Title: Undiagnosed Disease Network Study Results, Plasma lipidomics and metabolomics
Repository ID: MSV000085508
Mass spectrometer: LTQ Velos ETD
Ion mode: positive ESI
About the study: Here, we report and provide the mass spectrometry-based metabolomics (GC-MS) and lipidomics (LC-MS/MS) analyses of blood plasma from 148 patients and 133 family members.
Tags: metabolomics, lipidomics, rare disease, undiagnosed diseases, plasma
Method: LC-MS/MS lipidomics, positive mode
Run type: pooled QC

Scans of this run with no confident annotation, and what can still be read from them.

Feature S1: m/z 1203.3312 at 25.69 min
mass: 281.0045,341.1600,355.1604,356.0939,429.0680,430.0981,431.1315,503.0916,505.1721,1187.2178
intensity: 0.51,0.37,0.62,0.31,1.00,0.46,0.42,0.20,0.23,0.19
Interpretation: Reads as siloxane background ion. A better scan would help confirm this. Estimated probability 0.93.

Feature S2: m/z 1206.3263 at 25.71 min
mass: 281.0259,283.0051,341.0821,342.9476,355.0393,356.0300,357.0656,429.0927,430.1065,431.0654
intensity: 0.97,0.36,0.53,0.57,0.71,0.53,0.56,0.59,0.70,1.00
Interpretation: Reads as siloxane background ion. A better scan would help confirm this. Estimated probability 0.93.

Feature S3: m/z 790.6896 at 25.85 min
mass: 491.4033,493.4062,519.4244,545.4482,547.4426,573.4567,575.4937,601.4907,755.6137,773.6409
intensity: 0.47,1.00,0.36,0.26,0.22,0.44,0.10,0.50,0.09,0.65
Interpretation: Ion formula C49H92NO6+; adduct and structure open. Some main peaks are unassigned, so the spectrum may be mixed.

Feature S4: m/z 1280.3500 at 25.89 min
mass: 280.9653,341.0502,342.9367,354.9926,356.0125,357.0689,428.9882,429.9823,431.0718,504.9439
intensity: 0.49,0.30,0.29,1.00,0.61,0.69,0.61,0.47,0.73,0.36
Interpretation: Reads as siloxane background ion. A better scan would help confirm this. Estimated probability 0.93.

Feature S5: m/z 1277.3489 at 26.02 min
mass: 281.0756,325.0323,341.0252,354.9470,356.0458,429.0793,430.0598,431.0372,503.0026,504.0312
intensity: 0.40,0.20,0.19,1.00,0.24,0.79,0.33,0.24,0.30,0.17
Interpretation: Reads as siloxane background ion. A better scan would help confirm this. Estimated probability 0.93.

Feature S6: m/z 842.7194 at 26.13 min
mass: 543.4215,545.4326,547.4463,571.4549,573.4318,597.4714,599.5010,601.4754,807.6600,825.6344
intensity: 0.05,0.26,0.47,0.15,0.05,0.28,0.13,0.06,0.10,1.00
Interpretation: Ion formula C53H96NO6+; adduct and structure open. A better scan would help confirm this. Some main peaks are unassigned, so the spectrum may be mixed.

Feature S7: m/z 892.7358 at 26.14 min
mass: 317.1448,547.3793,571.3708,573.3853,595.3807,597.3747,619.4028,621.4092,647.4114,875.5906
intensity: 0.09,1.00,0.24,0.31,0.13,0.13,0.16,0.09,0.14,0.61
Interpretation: Ion formula probably C57H98NO6+. Some main peaks are unassigned, so the spectrum may be mixed.

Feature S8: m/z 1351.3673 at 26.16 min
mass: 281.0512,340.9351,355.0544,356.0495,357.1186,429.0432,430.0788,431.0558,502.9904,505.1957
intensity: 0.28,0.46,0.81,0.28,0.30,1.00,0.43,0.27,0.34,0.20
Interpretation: Reads as siloxane background ion. A better scan would help confirm this. Estimated probability 0.93.

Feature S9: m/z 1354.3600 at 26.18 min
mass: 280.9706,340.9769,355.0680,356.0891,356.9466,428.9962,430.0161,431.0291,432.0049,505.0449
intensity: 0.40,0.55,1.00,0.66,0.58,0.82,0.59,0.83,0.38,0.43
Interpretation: Reads as siloxane background ion. A better scan would help confirm this. Estimated probability 0.93.

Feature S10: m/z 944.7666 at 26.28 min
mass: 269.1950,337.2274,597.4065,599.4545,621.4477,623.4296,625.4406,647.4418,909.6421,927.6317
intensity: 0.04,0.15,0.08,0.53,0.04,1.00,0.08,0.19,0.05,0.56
ion: -,-,-,C37H61NO5+•,C40H61O5+,C39H59O6+,-,-,-,-
Interpretation: Ion formula probably C61H102NO6+. A better scan would help confirm this. Estimated probability 0.78.

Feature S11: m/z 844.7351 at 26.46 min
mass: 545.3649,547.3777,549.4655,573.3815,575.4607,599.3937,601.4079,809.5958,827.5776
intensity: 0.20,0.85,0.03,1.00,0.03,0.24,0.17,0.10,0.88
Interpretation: Ion formula C53H98NO6+; adduct and structure open. A better scan would help confirm this. Some main peaks are unassigned, so the spectrum may be mixed.

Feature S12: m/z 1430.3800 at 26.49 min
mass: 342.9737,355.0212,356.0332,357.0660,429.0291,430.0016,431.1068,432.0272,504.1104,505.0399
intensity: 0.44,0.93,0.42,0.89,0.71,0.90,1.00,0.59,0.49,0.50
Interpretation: Reads as siloxane background ion. A better scan would help confirm this. Estimated probability 0.93.

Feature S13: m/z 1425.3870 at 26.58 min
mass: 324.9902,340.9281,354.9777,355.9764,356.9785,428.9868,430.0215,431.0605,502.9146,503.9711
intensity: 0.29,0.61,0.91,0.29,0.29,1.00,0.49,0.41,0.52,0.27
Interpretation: Reads as siloxane background ion. A better scan would help confirm this. Estimated probability 0.93.

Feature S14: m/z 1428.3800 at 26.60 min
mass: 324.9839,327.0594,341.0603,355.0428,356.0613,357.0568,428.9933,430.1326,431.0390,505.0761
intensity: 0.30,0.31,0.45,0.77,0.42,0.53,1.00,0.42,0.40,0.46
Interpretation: Reads as siloxane background ion. A better scan would help confirm this. Estimated probability 0.93.

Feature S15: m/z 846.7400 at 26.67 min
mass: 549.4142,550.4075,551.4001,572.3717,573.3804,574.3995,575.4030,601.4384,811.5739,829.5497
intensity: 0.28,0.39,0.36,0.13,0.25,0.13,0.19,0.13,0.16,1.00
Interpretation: Ion formula probably C53H98NO6+. The selected precursor is its M+2 isotope peak.

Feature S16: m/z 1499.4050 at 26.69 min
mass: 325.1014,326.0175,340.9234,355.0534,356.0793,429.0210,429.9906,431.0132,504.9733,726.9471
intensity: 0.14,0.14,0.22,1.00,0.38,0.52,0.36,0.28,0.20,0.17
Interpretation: Reads as siloxane background ion. A better scan would help confirm this. Estimated probability 0.93.

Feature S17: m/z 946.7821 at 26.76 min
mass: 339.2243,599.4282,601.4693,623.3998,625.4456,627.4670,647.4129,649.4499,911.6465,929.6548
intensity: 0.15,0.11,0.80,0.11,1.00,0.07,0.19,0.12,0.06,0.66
ion: -,C37H59O6+,C37H63NO5+•,-,C39H61O6+,-,-,-,-,-
Interpretation: Ion formula probably C61H104NO6+. Likely class: Glycerolipids. Estimated probability 0.89.

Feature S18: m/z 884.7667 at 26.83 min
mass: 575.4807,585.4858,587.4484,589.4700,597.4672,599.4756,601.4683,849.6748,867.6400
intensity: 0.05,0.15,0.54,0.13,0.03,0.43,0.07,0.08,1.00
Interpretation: Ion formula probably C56H102NO6+. Some main peaks are unassigned, so the spectrum may be mixed.

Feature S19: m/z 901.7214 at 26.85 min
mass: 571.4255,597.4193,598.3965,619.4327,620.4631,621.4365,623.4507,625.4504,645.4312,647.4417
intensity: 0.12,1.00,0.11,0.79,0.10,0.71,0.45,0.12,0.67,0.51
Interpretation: Ion formula C57H98NaO6+; adduct and structure open. A better scan would help confirm this.

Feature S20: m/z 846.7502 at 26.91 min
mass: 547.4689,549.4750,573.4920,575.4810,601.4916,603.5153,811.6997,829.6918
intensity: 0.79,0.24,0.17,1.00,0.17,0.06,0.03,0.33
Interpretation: Ion formula probably C53H100NO6+. Some main peaks are unassigned, so the spectrum may be mixed.

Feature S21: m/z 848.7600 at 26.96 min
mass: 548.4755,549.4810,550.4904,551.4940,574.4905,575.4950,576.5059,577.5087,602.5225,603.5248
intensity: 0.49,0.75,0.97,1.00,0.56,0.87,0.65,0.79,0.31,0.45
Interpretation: Ion formula probably C53H100NO6+. The selected precursor is its M+2 isotope peak.

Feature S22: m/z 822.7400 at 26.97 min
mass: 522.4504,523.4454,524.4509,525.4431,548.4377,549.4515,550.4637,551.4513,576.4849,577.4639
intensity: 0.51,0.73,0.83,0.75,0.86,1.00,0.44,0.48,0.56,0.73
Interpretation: Ion formula probably C51H98NO6+. The selected precursor is its M+2 isotope peak.

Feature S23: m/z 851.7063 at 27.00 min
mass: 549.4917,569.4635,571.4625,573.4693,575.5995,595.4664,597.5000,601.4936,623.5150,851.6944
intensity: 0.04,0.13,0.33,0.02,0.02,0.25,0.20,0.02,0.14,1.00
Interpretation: Ion formula probably C53H96NaO6+. A better scan would help confirm this.

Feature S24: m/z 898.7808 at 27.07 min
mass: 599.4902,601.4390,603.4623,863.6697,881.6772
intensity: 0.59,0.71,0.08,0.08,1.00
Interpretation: Ion formula C57H104NO6+; adduct and structure open. A better scan would help confirm this.

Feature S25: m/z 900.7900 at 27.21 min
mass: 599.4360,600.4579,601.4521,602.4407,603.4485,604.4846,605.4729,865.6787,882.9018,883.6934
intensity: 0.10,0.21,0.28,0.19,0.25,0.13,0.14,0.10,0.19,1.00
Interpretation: Ion formula probably C57H104NO6+. The selected precursor is its M+2 isotope peak.

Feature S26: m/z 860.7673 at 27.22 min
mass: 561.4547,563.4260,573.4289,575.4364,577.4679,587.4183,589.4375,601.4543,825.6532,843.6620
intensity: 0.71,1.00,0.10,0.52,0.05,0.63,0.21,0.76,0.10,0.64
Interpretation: Ion formula probably C54H102NO6+. A better scan would help confirm this. Some main peaks are unassigned, so the spectrum may be mixed.

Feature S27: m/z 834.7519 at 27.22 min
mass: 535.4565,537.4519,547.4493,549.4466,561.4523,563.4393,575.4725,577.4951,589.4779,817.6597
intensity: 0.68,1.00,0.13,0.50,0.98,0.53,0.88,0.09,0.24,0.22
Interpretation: Ion formula C52H100NO6+; adduct and structure open. A better scan would help confirm this. Some main peaks are unassigned, so the spectrum may be mixed.

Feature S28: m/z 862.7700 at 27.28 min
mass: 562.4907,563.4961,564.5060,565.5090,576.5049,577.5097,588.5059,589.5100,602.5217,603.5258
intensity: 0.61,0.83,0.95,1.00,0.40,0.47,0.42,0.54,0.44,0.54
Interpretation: Ion formula probably C54H102NO6+. The selected precursor is its M+2 isotope peak.

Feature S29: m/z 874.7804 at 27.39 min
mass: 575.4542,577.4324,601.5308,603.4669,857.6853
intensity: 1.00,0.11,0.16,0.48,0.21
ion: C35H61NO5+•,-,-,-,-
Interpretation: Ion formula probably C55H104NO6+. Likely class: Glycerolipids. A better scan would help confirm this. Estimated probability 0.76.

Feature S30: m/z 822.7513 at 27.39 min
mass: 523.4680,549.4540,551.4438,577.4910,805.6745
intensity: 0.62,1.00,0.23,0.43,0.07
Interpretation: Ion formula probably C51H100NO6+. Some main peaks are unassigned, so the spectrum may be mixed.

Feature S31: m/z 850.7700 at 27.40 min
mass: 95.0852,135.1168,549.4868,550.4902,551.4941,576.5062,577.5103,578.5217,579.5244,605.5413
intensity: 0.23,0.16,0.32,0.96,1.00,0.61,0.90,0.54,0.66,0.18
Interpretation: Ion formula probably C53H102NO6+. The selected precursor is its M+2 isotope peak.

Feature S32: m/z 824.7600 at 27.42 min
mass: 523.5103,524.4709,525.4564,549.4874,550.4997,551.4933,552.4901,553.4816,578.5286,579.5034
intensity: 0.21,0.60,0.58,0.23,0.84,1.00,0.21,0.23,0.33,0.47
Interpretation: Ion formula probably C51H100NO6+. The selected precursor is its M+2 isotope peak.

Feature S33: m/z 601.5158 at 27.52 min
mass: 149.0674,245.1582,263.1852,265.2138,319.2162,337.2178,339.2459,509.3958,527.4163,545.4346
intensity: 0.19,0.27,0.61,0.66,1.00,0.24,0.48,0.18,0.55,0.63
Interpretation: Ion formula probably C39H69O4+. A better scan would help confirm this. Some main peaks are unassigned, so the spectrum may be mixed.

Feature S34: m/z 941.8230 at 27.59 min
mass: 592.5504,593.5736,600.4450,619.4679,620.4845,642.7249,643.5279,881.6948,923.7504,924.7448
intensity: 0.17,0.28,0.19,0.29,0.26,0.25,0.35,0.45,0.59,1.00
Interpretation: Ion formula probably C59H109N2O6+. This ion alone may not settle the call.
